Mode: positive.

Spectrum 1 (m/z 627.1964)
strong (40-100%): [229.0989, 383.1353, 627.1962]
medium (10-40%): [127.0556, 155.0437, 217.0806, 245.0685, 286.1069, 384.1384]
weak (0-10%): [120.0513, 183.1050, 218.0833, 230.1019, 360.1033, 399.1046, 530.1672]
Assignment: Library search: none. Formula candidates: C34H31N2O10+, score 0.15. Low-mass fragments fit 127.0556 C10H7+. Retention time: 2.6 min.

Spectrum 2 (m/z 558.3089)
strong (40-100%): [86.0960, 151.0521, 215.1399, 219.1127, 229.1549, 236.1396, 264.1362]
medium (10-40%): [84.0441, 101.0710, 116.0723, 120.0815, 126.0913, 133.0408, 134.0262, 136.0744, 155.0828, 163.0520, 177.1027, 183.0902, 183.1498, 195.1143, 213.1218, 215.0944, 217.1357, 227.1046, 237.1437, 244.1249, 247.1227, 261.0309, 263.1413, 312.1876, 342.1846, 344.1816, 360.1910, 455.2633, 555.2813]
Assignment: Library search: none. Formula: undetermined. Low-mass fragments fit 101.0710 C4H9N2O+, 86.0960 C5H12N+, 84.0441 C4H6NO+. Retention time: 3.0 min.

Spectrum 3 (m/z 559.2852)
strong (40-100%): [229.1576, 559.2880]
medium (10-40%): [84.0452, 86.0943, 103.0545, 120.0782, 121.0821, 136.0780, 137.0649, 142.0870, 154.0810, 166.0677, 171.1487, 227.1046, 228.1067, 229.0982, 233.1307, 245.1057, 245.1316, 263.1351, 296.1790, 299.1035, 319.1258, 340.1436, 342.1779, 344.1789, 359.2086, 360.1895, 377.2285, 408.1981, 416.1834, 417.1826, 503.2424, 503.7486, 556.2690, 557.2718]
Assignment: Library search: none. Formula: undetermined. Low-mass fragments fit 142.0870 C7H12NO2+, 103.0545 C8H7+, 84.0452 C4H6NO+. Retention time: 3.1 min.

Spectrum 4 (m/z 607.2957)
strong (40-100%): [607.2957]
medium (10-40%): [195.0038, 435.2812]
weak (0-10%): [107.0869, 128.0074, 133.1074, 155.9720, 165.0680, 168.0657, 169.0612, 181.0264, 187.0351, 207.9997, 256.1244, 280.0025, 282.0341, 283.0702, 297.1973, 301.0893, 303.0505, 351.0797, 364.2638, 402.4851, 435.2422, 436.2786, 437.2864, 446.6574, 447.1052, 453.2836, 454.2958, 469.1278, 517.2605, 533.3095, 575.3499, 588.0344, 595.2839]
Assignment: Best ion formula, uncertain: C25H49N2NaO11P+. Another ion of the same compound would help confirm this. Retention time: 4.4 min.

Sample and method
Source given for the study: Homo sapiens
Acquired on: maXis
Method: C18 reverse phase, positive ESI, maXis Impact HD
Setting: anaerobic
Material: culture supernatant
Extract: SPE, 100% methanol elution
Strain: Parabacteroides merdae CL03T12C32
Medium: tryptic soy broth
Study: HMP cultures full set
MassIVE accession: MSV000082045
